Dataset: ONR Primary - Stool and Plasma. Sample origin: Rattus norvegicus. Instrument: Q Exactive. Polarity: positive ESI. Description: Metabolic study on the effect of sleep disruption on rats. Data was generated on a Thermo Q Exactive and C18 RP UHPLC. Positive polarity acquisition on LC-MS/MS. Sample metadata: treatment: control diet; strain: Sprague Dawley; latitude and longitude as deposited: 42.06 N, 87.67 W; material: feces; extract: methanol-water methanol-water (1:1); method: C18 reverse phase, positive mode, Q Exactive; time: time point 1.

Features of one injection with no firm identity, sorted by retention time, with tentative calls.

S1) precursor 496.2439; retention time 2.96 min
[496.244, 999] = precursor,[408.145, 426] = C23H22NO6+ loss of C4H12N2,[351.085, 97] = C18H13N3O5+•,[325.107, 147] = C19H17O5+,[175.039, 160] = C10H7O3+,[149.060, 106] = C9H9O2+,[136.076, 125] = C8H10NO+,[120.081, 91] = C8H10N+,[116.071, 113] = C5H10NO2+,[110.072, 91] = C5H8N3+,
[86.097, 278] = C5H12N+,[84.081, 221] = C5H10N+,[72.081, 113] = C4H10N+,[70.066, 244] = C4H8N+
What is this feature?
Likely formula C27H33N3O6 ([M+H]+, ion C27H34N3O6+). This scan alone may not settle the call. (p = 0.87).
Possible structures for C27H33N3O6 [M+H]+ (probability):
- COc1c2ccc(c1OC)Oc1cc(ccc1O)C=CC(=O)NCCCNCCCCNC(=O)C=C2: 7%
- COc1ccc2cc1Oc1cc(cc(OC)c1O)C=CC(=O)NCCCCNCCCNC(=O)C=C2: 5%
- COc1cc2ccc1Oc1cc(cc(OC)c1O)C=CC(=O)NCCCCNCCCNC(=O)C=C2 (in silico): 3%
- COc1cc2ccc1Oc1cc(cc(OC)c1O)C=CC(=O)NCCCNCCCCNC(=O)C=C2 (in silico): 3%
- something else: 82%

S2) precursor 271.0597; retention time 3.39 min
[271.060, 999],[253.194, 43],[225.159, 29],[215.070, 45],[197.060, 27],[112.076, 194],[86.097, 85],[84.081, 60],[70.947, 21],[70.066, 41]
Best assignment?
Mass differences fit C2H2O3 to 197.060. Low-mass fragments fit 112.076 C6H10NO+, 86.097 C5H12N+, 84.081 C5H10N+, 70.066 C4H8N+. Commonly read as 86.097 (leucine or isoleucine immonium), 84.081 (lysine or pipecolate immonium), 70.066 (proline immonium), though other structures fit. No confident formula. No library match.

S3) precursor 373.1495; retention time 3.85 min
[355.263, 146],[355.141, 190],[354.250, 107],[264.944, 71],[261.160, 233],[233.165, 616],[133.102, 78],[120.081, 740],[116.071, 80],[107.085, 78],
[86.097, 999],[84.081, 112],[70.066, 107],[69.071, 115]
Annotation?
Mass differences fit H2O to 355.141. Low-mass fragments fit 133.102 C10H13+, 120.081 C8H10N+, 116.071 C5H10NO2+, 107.085 C8H11+, 86.097 C5H12N+, 84.081 C5H10N+, 70.066 C4H8N+, 69.071 C5H9+. Commonly read as 120.081 (phenylalanine immonium), 86.097 (leucine or isoleucine immonium), though other structures fit. Tentative formulas, best first: C18H21N4O5+ (77% of fragment height). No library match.
